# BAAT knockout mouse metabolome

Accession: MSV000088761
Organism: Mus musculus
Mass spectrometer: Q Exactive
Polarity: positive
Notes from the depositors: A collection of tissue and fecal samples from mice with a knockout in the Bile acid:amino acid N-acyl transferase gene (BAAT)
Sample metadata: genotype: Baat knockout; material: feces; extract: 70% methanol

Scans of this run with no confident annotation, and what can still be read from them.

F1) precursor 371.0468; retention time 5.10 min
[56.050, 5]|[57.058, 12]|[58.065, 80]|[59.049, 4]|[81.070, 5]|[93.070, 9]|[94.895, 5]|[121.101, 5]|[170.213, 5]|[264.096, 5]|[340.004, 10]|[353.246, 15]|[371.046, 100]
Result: Mass differences fit CH5N to 340.004. Ranked ion formulas (unconfirmed): C12H11N4O10+ (66% of fragment height). The first would be C12H10N4O10 as [M+H]+. Assuming C12H11N4O10+: assigned ions: 340.004 C11H6N3O10+, 56.050 C3H6N+. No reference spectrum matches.

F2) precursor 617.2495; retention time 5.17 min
[72.081, 29] = C4H10N+|[82.933, 4]|[83.063, 4]|[91.060, 5]|[110.023, 6] = C5H4NO2+|[122.036, 5]|[137.060, 73] = C8H9O2+|[169.098, 6]|[191.070, 7] = C11H11O3+|[201.053, 53]|[244.062, 5]|[256.060, 100] = C14H10NO4+|[291.066, 6] = C18H11O4+|[297.117, 6] = C11H21O9+|[298.107, 26] = C17H16NO4+|[315.134, 46] = C17H19N2O4+|[323.091, 29] = C19H15O5+|[422.161, 15] = C27H22N2O3+•|[439.185, 34] = C24H27N2O6+ (loss of C10H10O3)|[493.197, 23] = C27H29N2O7+ (loss of C7H8O2)|[617.249, 24] = precursor
Result: Likely formula C34H36N2O9 ([M+H]+, ion C34H37N2O9+). Estimated probability 0.82.

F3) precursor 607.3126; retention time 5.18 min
[70.105, 3]|[120.081, 5] = C8H10N+|[121.088, 5]|[124.076, 23] = C7H10NO+|[138.092, 7] = C8H12NO+|[146.933, 4]|[164.070, 7] = C9H10NO2+|[180.102, 100] = C10H14NO2+|[303.170, 45] = C17H23N2O3+|[317.147, 6]|[559.751, 6]
Result: Likely formula C33H42N4O7 ([M+H]+, ion C33H43N4O7+). Class: Tetrapyrroles and derivatives. Estimated probability 0.80.

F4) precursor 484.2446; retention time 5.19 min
[110.060, 19] = C6H8NO+|[124.076, 4] = C7H10NO+|[134.060, 3]|[152.071, 25] = C8H10NO2+|[164.071, 7] = C9H10NO2+|[166.086, 19] = C9H12NO2+|[180.102, 19] = C10H14NO2+|[194.081, 6] = C10H12NO3+|[197.107, 4] = C13H13N2+|[198.115, 4]|[204.237, 3]|[212.131, 4]|[253.133, 5] = C16H17N2O+|[258.135, 3]|[271.144, 24] = C16H19N2O2+|[291.171, 3]|[299.138, 9] = C17H19N2O3+ (loss of C9H15NO3)|[303.171, 10]|[313.154, 3]|[331.165, 32] = C18H23N2O4+ (loss of C8H11NO2)|[359.160, 100] = C19H23N2O5+ (loss of C7H11NO)|[484.249, 3] = precursor
Result: Likely formula C26H33N3O6 ([M+H]+, ion C26H34N3O6+). Class: Tetrapyrroles and derivatives. Estimated probability 0.88.

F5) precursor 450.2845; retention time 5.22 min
[60.081, 6] = C3H10N+|[85.028, 13] = C4H5O2+|[95.086, 7] = C7H11+|[110.071, 4]|[123.080, 9] = C8H11O+|[151.075, 100] = C9H11O2+|[273.831, 4]|[333.048, 4]|[379.302, 4]|[450.285, 52] = precursor
Result: Ion formula probably C25H40NO6+. Estimated probability 0.66.

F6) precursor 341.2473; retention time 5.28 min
[81.070, 11] = C6H9+|[93.070, 13] = C7H9+|[95.085, 12] = C7H11+|[105.070, 21] = C8H9+|[107.085, 16] = C8H11+|[119.086, 15] = C9H11+|[121.101, 10] = C9H13+|[133.101, 10] = C10H13+|[143.085, 8] = C11H11+ (loss of C12H22O2)|[145.101, 14] = C11H13+ (loss of C12H20O2)|[147.117, 9] = C11H15+ (loss of C12H18O2)|[157.101, 8] = C12H13+ (loss of C11H20O2)|[159.117, 13] = C12H15+ (loss of C11H18O2)|[171.117, 17] = C13H15+ (loss of C10H18O2)|[173.132, 8] = C13H17+ (loss of C10H16O2)|[185.132, 8] = C14H17+ (loss of C9H16O2)|[187.148, 8] = C14H19+ (loss of C9H14O2)|[197.132, 7] = C15H17+ (loss of C8H16O2)|[213.164, 10] = C16H21+ (loss of C7H12O2)|[281.226, 11] = C21H29+ (loss of C2H4O2)|[323.235, 10]|[341.247, 100] = precursor
Result: Likely formula C23H36O4 ([M+H-2H2O]+, ion C23H33O2+). Class: Steroids and steroid derivatives. Estimated probability 0.83.

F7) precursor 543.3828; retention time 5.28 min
[75.026, 100] = C3H7S+|[92.053, 17] = C3H10NS+|[180.102, 19] = C10H14NO2+|[209.132, 15]|[227.143, 11] = C16H19O+|[235.148, 7]|[251.178, 6]|[317.227, 8]|[335.236, 17] = C16H35N2O3S+|[353.250, 8] = C21H37O2S+ (loss of C8H18N2O3)|[389.152, 6]|[418.147, 21]|[426.281, 50] = C27H40NOS+ (loss of C2H15NO4)|[444.291, 34] = C27H42NO2S+ (loss of C2H13NO3)|[462.303, 33] = C27H44NO3S+ (loss of C2H11NO2)|[480.314, 20] = C27H46NO4S+ (loss of C2H9NO)|[485.423, 6]|[498.324, 20] = C27H48NO5S+ (loss of C2H7N)|[533.027, 6]|[540.503, 7]
Result: Ion formula probably C29H55N2O5S+. A better scan would help confirm this. Estimated probability 0.69.

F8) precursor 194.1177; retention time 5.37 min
[55.039, 3]|[58.065, 22] = C3H8N+ (loss of C8H8O2)|[87.876, 3]|[89.970, 3]|[90.903, 4]|[91.066, 4]|[100.139, 3]|[101.060, 3]|[107.049, 17] = C7H7O+ (loss of C4H9NO)|[121.065, 4] = C8H9O+ (loss of C3H7NO)|[135.044, 79] = C8H7O2+ (loss of C3H9N)|[148.111, 3] = C10H14N+ (loss of CH2O2)|[149.060, 17] = C9H9O2+ (loss of C2H7N)|[194.117, 100] = precursor
Result: Tentatively (4-carboxyphenyl)methyl-trimethylazanium, C[N+](C)(C)Cc1ccc(C(=O)O)cc1 (C11H16NO2, [M]+). Estimated probability 0.55.
Ranked candidates for C11H16NO2 [M]+: (4-carboxyphenyl)methyl-trimethylazanium, C[N+](C)(C)Cc1ccc(C(=O)O)cc1 (55%); (3-carboxyphenyl)methyl-trimethylazanium, C[N+](C)(C)Cc1cccc(C(=O)O)c1 (6%); other (39%)

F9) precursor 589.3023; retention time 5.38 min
[137.060, 12] = C8H9O2+|[211.122, 11] = C14H15N2+|[299.137, 15] = C14H21NO6+•|[301.155, 9] = C17H21N2O3+|[313.672, 6]|[318.159, 15] = C20H20N3O+|[332.175, 15] = C21H22N3O+|[333.183, 42] = C21H23N3O+•|[346.190, 100] = C22H24N3O+|[348.205, 30]|[392.195, 11] = C23H26N3O3+ (loss of C10H15NO3)|[392.438, 6]|[405.201, 13] = C21H29N2O6+ (loss of C12H12N2)|[406.210, 32] = C21H30N2O6+•|[464.218, 92] = C26H30N3O5+ (loss of C7H11NO)|[465.224, 42] = C26H31N3O5+•|[466.228, 8]|[589.302, 76] = precursor
Result: Likely formula C33H40N4O6 ([M+H]+, ion C33H41N4O6+). Class: Tetrapyrroles and derivatives. Estimated probability 0.85.
Ranked candidates for C33H40N4O6 [M+H]+: CC=C1C(=CC2=NC(=Cc3[nH]c(CC4NC(=O)C(CC)=C4C)c(C)c3CCC(=O)O)C(CCC(=O)O)=C2C)NC(=O)C1C (in silico) (10%); other (90%)

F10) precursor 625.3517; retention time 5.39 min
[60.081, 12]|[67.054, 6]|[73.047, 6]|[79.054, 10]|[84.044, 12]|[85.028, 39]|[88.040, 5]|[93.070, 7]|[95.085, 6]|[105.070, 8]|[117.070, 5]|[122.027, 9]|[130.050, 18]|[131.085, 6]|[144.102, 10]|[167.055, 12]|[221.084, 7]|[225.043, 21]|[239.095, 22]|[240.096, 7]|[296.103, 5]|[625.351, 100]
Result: Small ions: 144.102 C7H14NO2+, 131.085 C10H11+, 130.050 C5H8NO3+, 117.070 C9H9+, 105.070 C8H9+, 95.085 C7H11+, 93.070 C7H9+, 88.040 C3H6NO2+, 85.028 C4H5O2+, 84.044 C4H6NO+, 79.054 C6H7+, 67.054 C5H7+, 60.081 C3H10N+. Often a marker: 85.028 (the acylcarnitine marker), 84.044 (glutamate or glutamine fragment); isomers are possible. No confident formula. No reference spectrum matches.

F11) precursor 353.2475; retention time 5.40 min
[55.054, 10] = C4H7+|[81.070, 13] = C6H9+|[93.070, 8] = C7H9+|[95.085, 12] = C7H11+|[105.070, 8] = C8H9+|[107.085, 6] = C8H11+|[119.085, 7] = C9H11+|[131.085, 13] = C10H11+|[143.085, 9] = C11H11+|[145.101, 13] = C11H13+|[155.086, 7] = C12H11+ (loss of C12H22O2)|[157.101, 26] = C12H13+ (loss of C12H20O2)|[159.117, 18] = C12H15+ (loss of C12H18O2)|[183.117, 8] = C14H15+ (loss of C10H18O2)|[185.132, 11] = C14H17+ (loss of C10H16O2)|[197.133, 7] = C15H17+ (loss of C9H16O2)|[199.148, 7] = C15H19+ (loss of C9H14O2)|[211.148, 10] = C16H19+ (loss of C8H14O2)|[225.164, 7] = C17H21+ (loss of C7H12O2)|[311.200, 9] = C21H27O2+ (loss of C3H6)|[335.238, 9]|[353.247, 100] = precursor
Result: Ion formula C24H33O2+; adduct and structure open. A better scan would help confirm this. Estimated probability 0.97.

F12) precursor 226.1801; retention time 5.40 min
[55.054, 31] = C4H7+ (loss of C9H17NO2)|[57.070, 15] = C4H9+ (loss of C9H15NO2)|[67.054, 13] = C5H7+ (loss of C8H17NO2)|[69.070, 26] = C5H9+ (loss of C8H15NO2)|[79.054, 11] = C6H7+ (loss of C7H17NO2)|[81.070, 31] = C6H9+ (loss of C7H15NO2)|[83.085, 34] = C6H11+ (loss of C7H13NO2)|[93.070, 22] = C7H9+ (loss of C6H15NO2)|[95.085, 30] = C7H11+ (loss of C6H13NO2)|[97.065, 9] = C6H9O+ (loss of C7H15NO)|[97.101, 17] = C7H13+ (loss of C6H11NO2)|[107.085, 20] = C8H11+ (loss of C5H13NO2)|[114.091, 8] = C6H12NO+ (loss of C7H12O)|[116.972, 29]|[117.980, 38]|[121.101, 13] = C9H13+ (loss of C4H11NO2)|[161.970, 22]|[163.148, 25] = C12H19+ (loss of CH5NO2)|[180.175, 44] = C12H22N+ (loss of CH2O2)|[181.159, 9] = C12H21O+ (loss of CH3NO)|[198.185, 9] = C12H24NO+ (loss of CO)|[226.180, 100] = precursor
Result: Ion formula probably C13H24NO2+. Estimated probability 0.81.
Ranked candidates for C13H25NO3 [M+H-H2O]+: 13-amino-13-oxotridecanoic acid, NC(=O)CCCCCCCCCCCC(=O)O (in silico) (11%); other (89%)

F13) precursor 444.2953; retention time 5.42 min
[57.070, 41] = C4H9+|[60.081, 8] = C3H10N+|[67.054, 8] = C5H7+|[69.070, 5] = C5H9+|[79.054, 15] = C6H7+|[84.081, 3] = C5H10N+|[85.028, 29] = C4H5O2+|[91.020, 3]|[95.049, 3] = C6H7O+|[97.065, 10] = C6H9O+|[109.101, 3] = C8H13+|[120.046, 3]|[125.060, 8] = C7H9O2+|[127.112, 14] = C8H15O+|[144.102, 6] = C7H14NO2+|[145.122, 5] = C8H17O2+|[227.091, 9] = C11H15O5+|[337.744, 3]|[398.385, 3]|[444.295, 100] = precursor
Result: Likely formula C23H41NO7 ([M+H]+, ion C23H42NO7+). Class: Fatty Acyls. Estimated probability 0.76.

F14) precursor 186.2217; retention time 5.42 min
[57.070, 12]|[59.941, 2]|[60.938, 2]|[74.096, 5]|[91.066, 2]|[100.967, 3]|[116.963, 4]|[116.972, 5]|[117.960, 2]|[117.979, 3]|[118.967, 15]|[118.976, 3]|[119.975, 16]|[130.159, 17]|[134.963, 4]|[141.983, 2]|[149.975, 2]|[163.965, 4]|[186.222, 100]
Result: Ion formula C12H28N+; adduct and structure open.

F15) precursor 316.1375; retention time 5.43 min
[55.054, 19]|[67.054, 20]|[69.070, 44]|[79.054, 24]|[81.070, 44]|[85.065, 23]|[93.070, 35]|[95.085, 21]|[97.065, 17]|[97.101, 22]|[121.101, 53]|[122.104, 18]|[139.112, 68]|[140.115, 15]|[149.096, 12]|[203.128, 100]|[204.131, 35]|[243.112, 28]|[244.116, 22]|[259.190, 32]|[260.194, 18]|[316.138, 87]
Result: Ion formula probably C17H19N2O4+. What was isolated is the M+1 isotope of that ion. Estimated probability 0.78.

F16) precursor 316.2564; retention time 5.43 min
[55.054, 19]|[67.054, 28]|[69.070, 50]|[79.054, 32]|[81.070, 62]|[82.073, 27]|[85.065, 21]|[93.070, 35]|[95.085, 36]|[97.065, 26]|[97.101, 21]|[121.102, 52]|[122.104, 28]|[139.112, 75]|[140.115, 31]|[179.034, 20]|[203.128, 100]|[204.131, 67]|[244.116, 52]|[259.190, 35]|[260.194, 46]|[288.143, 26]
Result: Tentatively Dibutyl sebacate, CCCCOC(=O)CCCCCCCCC(=O)OCCCC (C18H34O4, [M+H]+). What was isolated is the M+1 isotope of that ion. Estimated probability 0.60.

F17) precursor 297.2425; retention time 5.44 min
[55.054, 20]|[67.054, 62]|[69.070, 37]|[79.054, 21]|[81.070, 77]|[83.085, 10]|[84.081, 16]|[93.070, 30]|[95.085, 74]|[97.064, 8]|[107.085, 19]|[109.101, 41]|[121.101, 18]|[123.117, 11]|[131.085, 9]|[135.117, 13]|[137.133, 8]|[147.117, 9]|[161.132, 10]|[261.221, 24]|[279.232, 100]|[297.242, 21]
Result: Mass differences fit H2O to 279.232, 2 H2O to 261.221. Small ions: 137.133 C10H17+, 135.117 C10H15+, 123.117 C9H15+, 121.101 C9H13+, 109.101 C8H13+, 107.085 C8H11+, 97.064 C6H9O+, 95.085 C7H11+, 93.070 C7H9+, 84.081 C5H10N+, 83.085 C6H11+, 81.070 C6H9+, 79.054 C6H7+, 69.070 C5H9+, 67.054 C5H7+, 55.054 C4H7+. Often a marker: 84.081 (lysine or pipecolate immonium); isomers are possible. No confident formula. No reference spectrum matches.

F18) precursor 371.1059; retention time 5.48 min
[70.065, 17] = C4H8N+|[81.070, 4]|[91.054, 4]|[93.070, 4]|[95.085, 7] = C7H11+|[105.070, 5] = C8H9+|[116.070, 11] = C5H10NO2+|[119.086, 6] = C9H11+|[143.085, 3]|[145.102, 5]|[157.101, 7] = C12H13+|[159.117, 6] = C12H15+|[169.101, 4]|[182.060, 11] = C12H8NO+ (loss of C7H11NO3S)|[194.060, 5] = C13H8NO+ (loss of C6H11NO3S)|[197.133, 5] = C15H17+ (loss of C4H2N2O4S)|[211.147, 4]|[228.048, 100] = C13H10NOS+ (loss of C6H9NO3)|[274.054, 14] = C14H12NO3S+ (loss of C5H7NO)|[335.233, 5]|[353.246, 16]|[371.104, 17] = precursor
Result: Ion formula probably C19H19N2O4S+. Estimated probability 0.75.

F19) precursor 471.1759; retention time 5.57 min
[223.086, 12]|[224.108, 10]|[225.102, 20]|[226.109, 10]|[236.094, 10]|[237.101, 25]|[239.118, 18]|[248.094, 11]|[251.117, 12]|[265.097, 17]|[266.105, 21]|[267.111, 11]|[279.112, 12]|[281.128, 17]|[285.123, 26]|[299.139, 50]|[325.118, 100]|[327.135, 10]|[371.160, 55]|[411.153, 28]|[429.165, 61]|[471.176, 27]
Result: Mass differences fit C2H2O to 429.165, C6H10O4 to 325.118. No confident formula. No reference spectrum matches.

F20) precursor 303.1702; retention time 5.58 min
[57.944, 3]|[75.905, 3]|[107.068, 3]|[120.081, 9] = C8H10N+ (loss of C9H13NO3)|[121.088, 3]|[124.075, 15] = C7H10NO+ (loss of C10H13NO2)|[148.076, 5] = C9H10NO+ (loss of C8H13NO2)|[148.892, 3]|[166.086, 6] = C9H12NO2+ (loss of C8H11NO)|[180.102, 30] = C10H14NO2+ (loss of C7H9NO)|[198.126, 4]|[214.109, 6]|[215.117, 6] = C13H15N2O+ (loss of C4H8O2)|[215.153, 5] = C14H19N2+ (loss of C3H4O3)|[228.127, 6]|[229.132, 4]|[230.142, 4]|[243.125, 5]|[243.149, 74] = C15H19N2O+ (loss of C2H4O2)|[244.153, 7]|[303.169, 100] = precursor
Result: [M+H]+ of C17H22N2O3; a weak lead is CCC1=C(C)C(=O)NC1=Cc1[nH]c(C)c(CCC(=O)O)c1C or something close to it. Estimated probability 0.51.
Ranked candidates for C17H22N2O3 [M+H]+: CCC1=C(C)C(=O)NC1=Cc1[nH]c(C)c(CCC(=O)O)c1C (36%); CCC1=C(CC)C(=Cc2[nH]cc(CCC(=O)O)c2C)NC1=O (3%); other (61%)

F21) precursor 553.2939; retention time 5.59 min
[57.034, 4]|[58.065, 4]|[59.073, 3]|[60.081, 15] = C3H10N+|[67.054, 8] = C5H7+|[79.054, 9] = C6H7+|[81.070, 7] = C6H9+|[84.081, 9] = C5H10N+|[85.028, 100] = C4H5O2+|[93.070, 8] = C7H9+|[95.085, 3]|[105.070, 7] = C8H9+|[117.070, 8] = C9H9+|[119.085, 5] = C9H11+|[122.027, 5] = C3H8NO2S+|[130.086, 10] = C6H12NO2+|[131.086, 6] = C10H11+|[133.101, 5] = C10H13+|[144.102, 8] = C7H14NO2+|[145.101, 4]|[331.190, 6] = C15H32NaO4S+|[553.294, 89] = precursor
Result: Ion formula probably C26H46N2NaO7S+. This ion alone may not settle the call. Estimated probability 0.64.

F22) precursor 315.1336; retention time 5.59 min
[55.054, 16] = C4H7+|[57.070, 8] = C4H9+|[67.054, 14] = C5H7+|[69.070, 36] = C5H9+|[79.054, 11] = C6H7+|[81.070, 33] = C6H9+|[83.049, 8] = C5H7O+|[93.070, 26] = C7H9+|[95.085, 13] = C7H11+|[97.065, 12] = C6H9O+|[97.101, 18] = C7H13+|[111.117, 9]|[121.101, 56] = C9H13+ (loss of C8H6N2O4)|[139.112, 57] = C9H15O+ (loss of C8H4N2O3)|[149.096, 10] = C10H13O+ (loss of C7H6N2O3)|[157.122, 7]|[185.118, 8]|[203.128, 100]|[243.112, 9] = C14H15N2O2+ (loss of C3H4O2)|[255.112, 8] = C15H15N2O2+ (loss of C2H4O2)|[259.190, 38]|[315.133, 75] = precursor
Result: Ion formula probably C17H19N2O4+. A better scan would help confirm this. Estimated probability 0.89.
